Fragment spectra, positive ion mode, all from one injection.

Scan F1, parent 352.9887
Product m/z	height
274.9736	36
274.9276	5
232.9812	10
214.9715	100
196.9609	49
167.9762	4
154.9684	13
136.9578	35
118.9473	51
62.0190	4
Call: Likely inorganic or metal-containing ion. Eluted at 19 s.

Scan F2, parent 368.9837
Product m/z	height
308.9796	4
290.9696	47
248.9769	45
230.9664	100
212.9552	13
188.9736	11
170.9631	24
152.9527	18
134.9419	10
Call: Likely inorganic or metal-containing ion. Eluted at 19 s.

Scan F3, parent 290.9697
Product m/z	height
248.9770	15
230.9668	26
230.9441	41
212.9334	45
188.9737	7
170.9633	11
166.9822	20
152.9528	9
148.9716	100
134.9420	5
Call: Likely inorganic or metal-containing ion. Eluted at 19 s.

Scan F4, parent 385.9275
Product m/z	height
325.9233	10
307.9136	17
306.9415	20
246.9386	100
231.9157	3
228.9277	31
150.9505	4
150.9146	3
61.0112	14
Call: Likely inorganic or metal-containing ion. Eluted at 20 s.

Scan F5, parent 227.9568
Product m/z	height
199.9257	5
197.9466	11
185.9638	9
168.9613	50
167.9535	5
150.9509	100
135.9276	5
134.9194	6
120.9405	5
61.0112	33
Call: Likely inorganic or metal-containing ion. Eluted at 20 s.

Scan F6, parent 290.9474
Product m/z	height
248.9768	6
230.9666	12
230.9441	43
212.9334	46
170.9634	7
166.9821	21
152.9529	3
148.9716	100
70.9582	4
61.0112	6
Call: Likely inorganic or metal-containing ion. Eluted at 21 s.

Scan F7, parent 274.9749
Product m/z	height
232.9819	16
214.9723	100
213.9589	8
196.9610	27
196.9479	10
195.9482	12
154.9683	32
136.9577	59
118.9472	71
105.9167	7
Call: Likely inorganic or metal-containing ion. Eluted at 21 s.

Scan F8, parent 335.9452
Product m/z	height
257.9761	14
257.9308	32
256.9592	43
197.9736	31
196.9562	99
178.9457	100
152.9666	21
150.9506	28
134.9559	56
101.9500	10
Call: Likely inorganic or metal-containing ion. Eluted at 27 s.

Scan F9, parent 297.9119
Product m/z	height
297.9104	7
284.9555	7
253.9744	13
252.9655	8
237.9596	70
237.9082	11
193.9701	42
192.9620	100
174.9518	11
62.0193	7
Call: Likely inorganic or metal-containing ion. Eluted at 34 s.

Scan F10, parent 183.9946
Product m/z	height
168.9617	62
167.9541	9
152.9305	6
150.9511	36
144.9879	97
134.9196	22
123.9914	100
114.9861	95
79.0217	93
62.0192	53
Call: Likely inorganic or metal-containing ion. Eluted at 34 s.

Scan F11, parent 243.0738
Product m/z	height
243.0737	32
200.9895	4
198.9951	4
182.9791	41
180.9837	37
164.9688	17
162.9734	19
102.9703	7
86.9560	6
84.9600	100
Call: Ion formula C11H12N2NaO3+; adduct and structure open. This ion alone may not settle the call. Some main peaks are unassigned, so the spectrum may be mixed. Eluted at 44 s.

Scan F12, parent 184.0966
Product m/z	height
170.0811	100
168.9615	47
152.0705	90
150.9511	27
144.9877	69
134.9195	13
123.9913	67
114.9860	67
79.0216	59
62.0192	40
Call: [M+H]+ of C9H13NO3; a weak lead is Ginkgotoxin, COCc1c(CO)cnc(C)c1O or something close to it. Some main peaks are unassigned, so the spectrum may be mixed. Eluted at 51 s.

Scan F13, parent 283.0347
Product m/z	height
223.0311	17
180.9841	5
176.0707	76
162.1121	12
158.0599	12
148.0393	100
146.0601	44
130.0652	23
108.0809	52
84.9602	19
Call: Formula: undetermined. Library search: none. Eluted at 54 s.

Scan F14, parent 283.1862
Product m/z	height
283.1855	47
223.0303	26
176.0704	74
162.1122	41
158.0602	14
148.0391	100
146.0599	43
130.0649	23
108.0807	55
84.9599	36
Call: Ion formula C11H27N2O6+; adduct and structure open. A better scan would help confirm this. Eluted at 56 s.

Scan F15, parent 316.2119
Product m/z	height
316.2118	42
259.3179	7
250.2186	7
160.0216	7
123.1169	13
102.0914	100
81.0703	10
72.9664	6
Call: Ion C16H30NO5+, likely [M+H]+ of C16H29NO5; structure open. Eluted at 63 s.
Ranked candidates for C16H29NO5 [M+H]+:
  COC(=O)CCC(=O)OCCN1C(C)(C)CC(O)CC1(C)C (0.11)
  CC1(C)CC(OC(=O)CCCC(=O)O)CC(C)(C)N1CCO (in silico) (0.03)
  COC(=O)CCC(=O)OC1CC(C)(C)N(CCO)C(C)(C)C1 (in silico) (0.03)
  other (0.83)
Peak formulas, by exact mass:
  81.0703 C6H9+
  102.0914 C5H12NO+
  123.1169 C9H15+
  316.2118 C16H30NO5+ precursor

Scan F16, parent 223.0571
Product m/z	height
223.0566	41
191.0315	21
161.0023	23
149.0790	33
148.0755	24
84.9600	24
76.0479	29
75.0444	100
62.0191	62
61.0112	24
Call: Neutral losses: CH4O to 191.0315. By mass alone: 75.0444 C3H7O2+. Formula: undetermined. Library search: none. Eluted at 64 s.

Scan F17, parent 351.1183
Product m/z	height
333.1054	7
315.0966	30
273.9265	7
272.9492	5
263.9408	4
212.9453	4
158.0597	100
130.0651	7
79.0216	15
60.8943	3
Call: Neutral losses: 2 H2O to 315.0966. Tentative formulas, best first: C16H19N2O7+ (51% of fragment height). The first would be C16H18N2O7 as [M+H]+. If C16H19N2O7+: fragments: 315.0966 C16H15N2O5+, 158.0597 C10H8NO+, 130.0651 C9H8N+. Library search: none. Eluted at 73 s.

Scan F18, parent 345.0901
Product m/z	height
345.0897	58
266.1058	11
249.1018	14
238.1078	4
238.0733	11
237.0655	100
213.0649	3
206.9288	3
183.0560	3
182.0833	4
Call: Tentative composition C17H17N2O4S+. Eluted at 73 s.
Peak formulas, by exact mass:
  237.0655 C14H9N2O2+
  238.0733 C14H10N2O2+•
  249.1018 C16H13N2O+ (CH4O3S lost)
  266.1058 C16H14N2O2+•
  345.0897 C17H17N2O4S+ precursor

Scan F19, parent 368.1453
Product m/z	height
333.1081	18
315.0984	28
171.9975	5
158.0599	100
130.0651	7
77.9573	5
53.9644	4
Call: Neutral losses: H2O + NH3 to 333.1081. Tentative formulas, best first: C16H22N3O7+ (78% of fragment height). If C16H22N3O7+: fragments: 333.1081 C16H17N2O6+, 315.0984 C16H15N2O5+, 158.0599 C10H8NO+, 130.0651 C9H8N+. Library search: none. Eluted at 74 s.

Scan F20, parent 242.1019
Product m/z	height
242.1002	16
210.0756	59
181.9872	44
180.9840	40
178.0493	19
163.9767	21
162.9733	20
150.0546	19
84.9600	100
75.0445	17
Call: Neutral losses: CH4O to 210.0756. By mass alone: 75.0445 C3H7O2+. Formula: undetermined. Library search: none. Eluted at 79 s.

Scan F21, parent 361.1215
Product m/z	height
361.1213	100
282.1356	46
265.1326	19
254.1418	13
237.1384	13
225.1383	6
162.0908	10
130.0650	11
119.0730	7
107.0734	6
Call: Tentative formulas, best first: C18H21N2O4S+ (91% of fragment height). The first would be C18H20N2O4S as [M+H]+. If C18H21N2O4S+: fragments: 265.1326 C17H17N2O+, 237.1384 C16H17N2+, 225.1383 C15H17N2+, 162.0908 C10H12NO+, 130.0650 C9H8N+. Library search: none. Eluted at 81 s.

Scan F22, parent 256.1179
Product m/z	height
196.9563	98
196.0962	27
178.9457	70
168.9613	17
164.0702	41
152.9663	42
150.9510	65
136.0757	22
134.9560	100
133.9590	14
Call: Neutral losses: C2H4O2 to 196.0962. By mass alone: 136.0757 C8H10NO+. Often a marker: 136.0757 (tyrosine immonium); isomers are possible. Formula: undetermined. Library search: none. Eluted at 85 s.

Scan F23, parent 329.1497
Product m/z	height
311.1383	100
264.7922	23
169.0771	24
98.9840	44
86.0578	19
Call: Tentative composition C18H21N2O4+. Eluted at 87 s.

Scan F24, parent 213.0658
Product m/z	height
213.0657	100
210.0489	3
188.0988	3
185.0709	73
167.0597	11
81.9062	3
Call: Ion C12H9N2O2+, likely [M+H]+ of C12H8N2O2; structure open. Eluted at 87 s.
Ranked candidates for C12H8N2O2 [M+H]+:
  9H-pyrido[3,4-b]indole-3-carboxylic acid, O=C(O)c1cc2c(cn1)[nH]c1ccccc12 (0.34)
  2,8-Dihydroxyphenazine, Oc1ccc2nc3ccc(O)cc3nc2c1 (0.06)
  9H-beta-carboline-3-carboxylic acid, O=C(O)c1cc2c3ccccc3nc-2c[nH]1 (0.04)
  other (0.56)
Peak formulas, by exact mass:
  167.0597 C11H7N2+ (CH2O2 lost)
  185.0709 C11H9N2O+ (CO lost)
  213.0657 C12H9N2O2+ precursor

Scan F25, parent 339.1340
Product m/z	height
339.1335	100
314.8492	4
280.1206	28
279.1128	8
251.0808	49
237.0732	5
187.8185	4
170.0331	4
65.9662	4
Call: Ion C19H19N2O4+, likely [M+H]+ of C19H18N2O4; structure open. Eluted at 88 s.
Peak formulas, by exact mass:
  251.0808 C15H11N2O2+ (C4H8O2 lost)
  279.1128 C17H15N2O2+ (C2H4O2 lost)
  280.1206 C17H16N2O2+•
  339.1335 C19H19N2O4+ precursor

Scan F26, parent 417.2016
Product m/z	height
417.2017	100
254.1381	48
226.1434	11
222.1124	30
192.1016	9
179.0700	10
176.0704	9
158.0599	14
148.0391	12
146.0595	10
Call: Tentative formulas, best first: C22H29N2O6+ (97% of fragment height). The first would be C22H28N2O6 as [M+H]+. If C22H29N2O6+: main product ions: 254.1381 C13H20NO4+, 226.1434 C12H20NO3+, 222.1124 C12H16NO3+, 192.1016 C11H14NO2+, 179.0700 C10H11O3+, 176.0704 C10H10NO2+, 158.0599 C10H8NO+, 148.0391 C8H6NO2+, 146.0595 C9H8NO+. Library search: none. Eluted at 90 s.

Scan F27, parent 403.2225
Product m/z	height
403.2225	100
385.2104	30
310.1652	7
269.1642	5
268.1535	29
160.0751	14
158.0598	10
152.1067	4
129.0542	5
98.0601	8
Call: Ion C22H31N2O5+, likely [M+H]+ of C22H30N2O5; structure open. Eluted at 92 s.
Peak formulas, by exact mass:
  98.0601 C5H8NO+
  129.0542 C6H9O3+
  152.1067 C9H14NO+
  158.0598 C10H8NO+
  160.0751 C10H10NO+
  268.1535 C14H22NO4+
  269.1642 C17H21N2O+
  310.1652 C16H24NO5+ (C6H7N lost)
  385.2104 C22H29N2O4+ (H2O lost)
  403.2225 C22H31N2O5+ precursor

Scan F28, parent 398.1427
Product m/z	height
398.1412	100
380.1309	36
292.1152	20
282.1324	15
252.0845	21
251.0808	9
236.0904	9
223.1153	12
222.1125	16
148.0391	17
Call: Ion formula C21H21N2O6+; adduct and structure open. The selected precursor is its M+1 isotope peak. Eluted at 92 s.

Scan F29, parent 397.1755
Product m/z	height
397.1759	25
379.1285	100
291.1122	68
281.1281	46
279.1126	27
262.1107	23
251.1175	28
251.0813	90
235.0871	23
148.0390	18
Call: Tentative composition C22H25N2O5+. Eluted at 94 s.
Peak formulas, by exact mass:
  148.0390 C8H6NO2+
  235.0871 C15H11N2O+
  251.0813 C15H11N2O2+
  251.1175 C16H15N2O+
  262.1107 C17H14N2O+•
  279.1126 C17H15N2O2+
  281.1281 C17H17N2O2+
  291.1122 C18H15N2O2+
  397.1759 C22H25N2O5+ precursor

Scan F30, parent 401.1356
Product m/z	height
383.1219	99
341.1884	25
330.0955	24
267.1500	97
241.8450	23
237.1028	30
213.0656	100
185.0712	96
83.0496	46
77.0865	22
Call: By mass alone: 83.0496 C5H7O+. Tentative formulas, best first: C20H21N2O7+ (67% of fragment height). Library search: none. Eluted at 95 s.

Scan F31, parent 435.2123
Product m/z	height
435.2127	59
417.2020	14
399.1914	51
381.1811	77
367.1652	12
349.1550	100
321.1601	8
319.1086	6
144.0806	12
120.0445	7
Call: Neutral losses: H2O to 417.2020, 2 H2O to 399.1914, 3 H2O to 381.1811. Tentative formulas, best first: C22H31N2O7+ (92% of fragment height). The first would be C22H30N2O7 as [M+H]+. If C22H31N2O7+: peaks explained: 417.2020 C22H29N2O6+, 399.1914 C22H27N2O5+, 381.1811 C22H25N2O4+, 367.1652 C21H23N2O4+, 349.1550 C21H21N2O3+, 321.1601 C20H21N2O2+, 319.1086 C19H15N2O3+, 144.0806 C10H10N+, 120.0445 C7H6NO+. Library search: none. Eluted at 95 s.

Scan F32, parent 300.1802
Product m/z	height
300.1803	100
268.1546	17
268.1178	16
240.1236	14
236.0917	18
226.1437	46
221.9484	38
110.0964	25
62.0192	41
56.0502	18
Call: Tentative composition C15H26NO5+. Eluted at 95 s.
Peak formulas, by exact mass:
  56.0502 C3H6N+
  110.0964 C7H12N+
  226.1437 C12H20NO3+ (C3H6O2 lost)
  240.1236 C12H18NO4+ (C3H8O lost)
  268.1546 C14H22NO4+ (CH4O lost)
  300.1803 C15H26NO5+ precursor

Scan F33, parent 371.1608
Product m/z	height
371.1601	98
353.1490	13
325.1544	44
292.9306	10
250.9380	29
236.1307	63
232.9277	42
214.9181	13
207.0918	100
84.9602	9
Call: Tentative composition C20H23N2O5+. Eluted at 96 s.
Peak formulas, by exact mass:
  207.0918 C14H11N2+
  236.1307 C16H16N2+•
  325.1544 C19H21N2O3+ (CH2O2 lost)
  353.1490 C20H21N2O4+ (H2O lost)
  371.1601 C20H23N2O5+ precursor

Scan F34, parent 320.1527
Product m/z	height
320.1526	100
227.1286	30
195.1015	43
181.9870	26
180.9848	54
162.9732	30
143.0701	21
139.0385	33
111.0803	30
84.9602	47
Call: Formula: undetermined. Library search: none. Eluted at 97 s.

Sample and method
Instrument: LTQ Orbitrap
Study design: A collection of pure natural compounds isolated from plants by a company, analysed by MS/MS for a spectral library. There is no experimental comparison between groups.
Method: positive mode, LTQ Orbitrap
Run type: standard
Material: pure plant-isolated natural compound
Title: MSMS-Chooser-[PF017811-01]
